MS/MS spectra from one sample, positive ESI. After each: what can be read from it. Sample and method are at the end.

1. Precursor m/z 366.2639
strong (>30%): 199.1329 [C11H19O3+] 241.1586 313.2161 [C21H29O2+]
medium (5-30%): 111.0808 [C7H11O+] 115.0757 [C6H11O2+] 189.1274 [C13H17O+] 215.1642 [C12H23O3+] 223.1481 242.1620 255.1743 [C18H23O+] 295.2056 [C21H27O+] 322.1074 349.0706
weak (<5%): 109.1016 [C8H13+]
Assignment: Ion C21H36NO4+, likely [M+NH4]+ of C21H32O4; structure open. RT = 1954 s

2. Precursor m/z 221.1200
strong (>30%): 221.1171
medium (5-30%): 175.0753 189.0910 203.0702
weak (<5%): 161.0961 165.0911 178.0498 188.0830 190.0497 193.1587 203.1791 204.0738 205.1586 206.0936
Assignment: Ion formula probably C13H17O3+. RT = 1985 s

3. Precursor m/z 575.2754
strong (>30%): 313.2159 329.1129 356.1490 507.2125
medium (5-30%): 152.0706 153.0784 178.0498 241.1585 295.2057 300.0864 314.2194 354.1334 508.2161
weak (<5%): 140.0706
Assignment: Losses from the precursor: C5H8 to 507.2125. Tentative formulas, best first: C33H39N2O7+, score 0.12. RT = 1955 s

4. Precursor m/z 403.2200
strong (>30%): 342.2061 [C21H28NO3+]
medium (5-30%): 211.1480 [C16H19+] 225.1637 [C17H21+] 265.1585 [C19H21O+] 271.1691 [C18H23O2+] 273.1847 [C18H25O2+] 283.1691 [C19H23O2+] 296.2008 [C20H26NO+] 297.1845 [C20H25O2+] 325.1797 [C21H25O3+] 343.2096
weak (<5%): 86.0606 [C4H8NO+] 299.1643 [C19H23O3+] 357.2187 [C21H29N2O3+]
Assignment: Ion formula probably C22H31N2O5+. RT = 1991 s

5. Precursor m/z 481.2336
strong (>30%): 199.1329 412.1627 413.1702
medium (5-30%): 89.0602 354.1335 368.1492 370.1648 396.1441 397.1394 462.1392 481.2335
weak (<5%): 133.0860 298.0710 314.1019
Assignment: Losses from the precursor: C5H8 to 413.1702. Tentative formulas, best first: C27H33N2O6+, score 0.69. Assuming C27H33N2O6+: peaks explained: 413.1702 C22H25N2O6+, 397.1394 C21H21N2O6+, 396.1441 C22H22NO6+, 370.1648 C21H24NO5+, 368.1492 C21H22NO5+, 354.1335 C20H20NO5+, 314.1019 C17H16NO5+, 298.0710 C16H12NO5+, 199.1329 C11H19O3+. RT = 1921 s

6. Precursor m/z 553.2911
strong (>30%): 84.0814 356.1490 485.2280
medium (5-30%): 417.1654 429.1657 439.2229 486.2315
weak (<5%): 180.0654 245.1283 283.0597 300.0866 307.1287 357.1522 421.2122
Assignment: Losses from the precursor: C5H8 to 485.2280. Small ions: 84.0814 C5H10N+. Tentative formulas, best first: C31H41N2O7+, score 0.30. RT = 1965 s

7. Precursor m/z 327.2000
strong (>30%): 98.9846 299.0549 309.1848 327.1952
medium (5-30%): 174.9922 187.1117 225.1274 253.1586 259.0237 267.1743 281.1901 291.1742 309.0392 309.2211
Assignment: Unknown. RT = 1942 s

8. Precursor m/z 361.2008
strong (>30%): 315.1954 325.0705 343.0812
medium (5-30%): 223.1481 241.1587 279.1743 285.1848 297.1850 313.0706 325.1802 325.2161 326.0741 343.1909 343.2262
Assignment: The ion is C21H29O5+. Much of the strong signal is not assigned to this ion. RT = 1922 s

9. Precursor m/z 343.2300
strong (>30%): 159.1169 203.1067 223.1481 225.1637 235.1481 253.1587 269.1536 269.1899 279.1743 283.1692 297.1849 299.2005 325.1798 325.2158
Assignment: Unknown. RT = 1974 s

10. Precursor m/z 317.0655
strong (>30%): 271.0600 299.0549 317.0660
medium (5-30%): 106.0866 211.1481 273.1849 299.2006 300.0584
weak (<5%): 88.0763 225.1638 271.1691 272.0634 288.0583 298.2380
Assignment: Losses from the precursor: H2O to 299.0549, CH2O2 to 271.0600. Tentative formulas, best first: C16H13O7+, score 0.89. The first would be C16H12O7 as [M+H]+. Assuming C16H13O7+: fragment formulas: 299.0549 C16H11O6+, 271.0600 C15H11O5+. RT = 1992 s

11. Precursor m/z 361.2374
strong (>30%): 135.0805 [C9H11O+] 265.1586 [C19H21O+] 283.1692 [C19H23O2+] 325.1799 325.2160 [C22H29O2+] 343.1906 343.2260
medium (5-30%): 223.1481 241.1586 [C17H21O+] 269.1536 271.1691 [C18H23O2+] 307.2055 [C22H27O+] 325.0709 361.2366 [C22H33O4+ precursor]
Assignment: Ion C22H33O4+, likely [M+H]+ of C22H32O4; structure open. RT = 1996 s

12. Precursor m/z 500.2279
strong (>30%): 396.1440 [C22H22NO6+] 414.1545 [C22H24NO7+]
medium (5-30%): 199.1329 [C11H19O3+] 200.1362 220.0604 [C11H10NO4+] 222.0761 [C11H12NO4+] 342.0971 [C18H16NO6+] 415.1580 432.1653 [C22H26NO8+]
weak (<5%): 371.1123 397.1476
Assignment: Ion C27H34NO8+, likely [M+H]+ of C27H33NO8; structure open. RT = 1947 s

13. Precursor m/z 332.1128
strong (>30%): 222.0761 [C11H12NO4+] 332.1127 [C17H18NO6+ precursor]
medium (5-30%): 97.0653 [C6H9O+] 223.1481 241.1587 271.0601 [C15H11O5+] 295.2062 314.1022 [C17H16NO5+]
weak (<5%): 223.0796 224.1514 255.1745 271.1327 277.1953 313.2166
Assignment: Ion C17H18NO6+, likely [M+H]+ of C17H17NO6; structure open. RT = 1963 s

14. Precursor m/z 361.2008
strong (>30%): 265.1586 [C19H21O+] 283.1692 [C19H23O2+] 325.1798 [C21H25O3+] 343.1904 [C21H27O4+] 343.2251
medium (5-30%): 135.0805 [C9H11O+] 203.1067 [C13H15O2+] 247.1481 [C19H19+] 269.1536 [C18H21O2+] 301.1799 [C19H25O3+] 307.1691 [C21H23O2+] 325.0709 325.2160 361.2012 [C21H29O5+ precursor]
Assignment: Ion C21H29O5+, likely [M+H]+ of C21H28O5; structure open. RT = 1990 s.
Possible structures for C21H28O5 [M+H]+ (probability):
- CC12OCC3OC4=C5CC=C6CC(O)C(O)CC6(C)C5CCC4(CO1)C32 7%
- UNII-ESG3A6MQJ0, CC12C=CC(=O)CC1CCC1C2C(=O)CC2(C)C1CCC2(O)C(=O)CO 6%
- CC(=O)C1(O)CCC2(O)C3CCC4=CC(=O)CCC4(C)C3C(=O)CC12C 4%
- CC(=O)C1CCC2C3CCC4=CC(=O)C(O)(O)CC4(C)C3C(=O)CC12C 3%
- none of these 80%

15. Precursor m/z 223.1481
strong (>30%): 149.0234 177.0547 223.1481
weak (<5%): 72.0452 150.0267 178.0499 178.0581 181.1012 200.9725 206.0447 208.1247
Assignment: The ion is C17H19+. Another ion of the same compound would help confirm this. Much of the strong signal is not assigned to this ion. RT = 1958 s

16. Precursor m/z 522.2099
strong (>30%): 436.1362 [C22H23NNaO7+] 453.1389 [C22H24NNaO8+•]
medium (5-30%): 377.0867 435.1287 [C22H22NNaO7+•] 437.1397 454.1453 485.3258 486.3295
weak (<5%): 86.0606 392.1104 449.3045 467.3151 468.3198 522.2091 [C27H33NNaO8+ precursor]
Assignment: Ion formula probably C27H33NNaO8+. RT = 1986 s

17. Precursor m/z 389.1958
strong (>30%): 223.1480 [C17H19+] 225.1272 [C16H17O+] 251.1428 [C18H19O+] 269.1534 [C18H21O2+] 283.1690 [C19H23O2+] 311.1639 [C20H23O3+] 325.1795 [C21H25O3+] 343.1902 [C21H27O4+] 352.1176 353.1211 370.1281 371.1850 [C22H27O5+]
medium (5-30%): 301.1795 [C19H25O3+] 371.1117
Assignment: Ion C22H29O6+, likely [M+H]+ of C22H28O6; structure open. Class: Prenol lipids. RT = 1985 s

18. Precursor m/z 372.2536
strong (>30%): 97.0652 [C6H9O+] 223.1480 [C17H19+] 331.2265 [C21H31O3+]
medium (5-30%): 129.0547 [C6H9O3+] 147.0652 199.1481 [C15H19+] 237.1636 [C18H21+] 241.1586 [C17H21O+] 253.1586 [C18H21O+] 255.1742 [C18H23O+] 277.1949 [C21H25+] 295.2055 [C21H27O+] 313.2158 [C21H29O2+] 332.2299
Assignment: Ion formula probably C23H34NO3+. RT = 1936 s

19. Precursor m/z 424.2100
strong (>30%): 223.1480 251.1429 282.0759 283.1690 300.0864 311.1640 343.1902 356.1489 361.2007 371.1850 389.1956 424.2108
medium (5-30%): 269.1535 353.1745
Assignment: Losses from the precursor: C5H8 to 356.1489. Tentative formulas, best first: C25H30NO5+, score 0.11. RT = 1921 s

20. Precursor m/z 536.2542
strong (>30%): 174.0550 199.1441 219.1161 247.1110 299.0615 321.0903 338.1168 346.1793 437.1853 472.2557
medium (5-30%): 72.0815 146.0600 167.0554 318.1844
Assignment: Small ions: 72.0815 C4H10N+. RT = 1973 s

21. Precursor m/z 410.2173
strong (>30%): 199.1328 [C11H19O3+] 269.1535 [C18H21O2+] 313.1797 [C20H25O3+]
medium (5-30%): 212.1196 [C15H16O+•] 215.1641 [C12H23O3+] 229.1223 [C15H17O2+] 279.1742 [C20H23O+] 285.1484 [C18H21O3+] 295.1692 [C20H23O2+] 297.1848 [C20H25O2+] 311.1640 [C20H23O3+] 313.1433 [C19H21O4+] 329.1746 [C20H25O4+] 341.1747
Assignment: Ion C21H32NO7+, likely [M+NH4]+ of C21H28O7; structure open. RT = 1988 s

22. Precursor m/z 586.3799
strong (>30%): 199.1328 [C11H19O3+]
medium (5-30%): 89.0602 [C4H9O2+] 133.0860 [C6H13O3+] 243.1590 [C13H23O4+]
weak (<5%): 101.0601 109.1015 177.1122 200.1362
Assignment: Ion C27H56NO12+, likely [M+NH4]+ of C27H52O12; structure open. RT = 1965 s

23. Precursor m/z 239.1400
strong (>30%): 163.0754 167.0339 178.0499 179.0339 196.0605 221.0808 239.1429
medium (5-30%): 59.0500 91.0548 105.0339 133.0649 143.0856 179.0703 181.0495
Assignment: Small ions: 143.0856 C11H11+, 91.0548 C7H7+, 59.0500 C3H7O+. RT = 1938 s

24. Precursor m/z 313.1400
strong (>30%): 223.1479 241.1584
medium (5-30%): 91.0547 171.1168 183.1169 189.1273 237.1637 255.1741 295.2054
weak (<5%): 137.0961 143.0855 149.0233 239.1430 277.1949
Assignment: Small ions: 171.1168 C13H15+, 91.0547 C7H7+. RT = 1937 s

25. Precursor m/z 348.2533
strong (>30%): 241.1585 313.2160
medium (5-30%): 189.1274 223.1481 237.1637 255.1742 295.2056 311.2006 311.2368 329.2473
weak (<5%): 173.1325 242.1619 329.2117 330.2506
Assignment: Ion C21H34NO3+, likely [M+NH4]+ of C21H30O3; structure open. Much of the strong signal is not assigned to this ion. RT = 1960 s

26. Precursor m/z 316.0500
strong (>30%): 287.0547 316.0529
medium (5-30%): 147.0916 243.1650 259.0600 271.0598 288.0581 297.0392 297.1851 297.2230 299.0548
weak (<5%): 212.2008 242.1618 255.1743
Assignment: Unknown. RT = 1971 s

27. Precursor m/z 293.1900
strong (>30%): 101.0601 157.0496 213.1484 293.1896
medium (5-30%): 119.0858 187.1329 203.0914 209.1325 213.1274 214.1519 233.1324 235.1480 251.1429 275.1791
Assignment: The ion is C21H25O+. Another ion of the same compound would help confirm this. RT = 1958 s

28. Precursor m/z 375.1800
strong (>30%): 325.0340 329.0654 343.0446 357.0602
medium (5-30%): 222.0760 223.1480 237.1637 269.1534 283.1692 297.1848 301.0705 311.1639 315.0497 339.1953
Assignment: Ion formula probably C21H27O6+. Much of the strong signal is not assigned to this ion. RT = 1974 s

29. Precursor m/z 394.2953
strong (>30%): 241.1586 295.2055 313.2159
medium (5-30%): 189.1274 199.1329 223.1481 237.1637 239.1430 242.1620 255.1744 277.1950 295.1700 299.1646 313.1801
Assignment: Ion C23H40NO4+, likely [M+NH4]+ of C23H36O4; structure open. Much of the strong signal is not assigned to this ion. RT = 1956 s

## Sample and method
Organism: Aspergillus nidulans
Acquired on: Q Exactive
Preparation in this study: Organic solvent extracts of fungal cultures analysed by LC-MS/MS on a Q Exactive.
Sample: genotype: wild type; strain: FGSC A4; extract: organic solvent extract
Project: Effect of HDAC inhibition on metabolome of Aspergillus nidulans and discovery of many aspercryptins
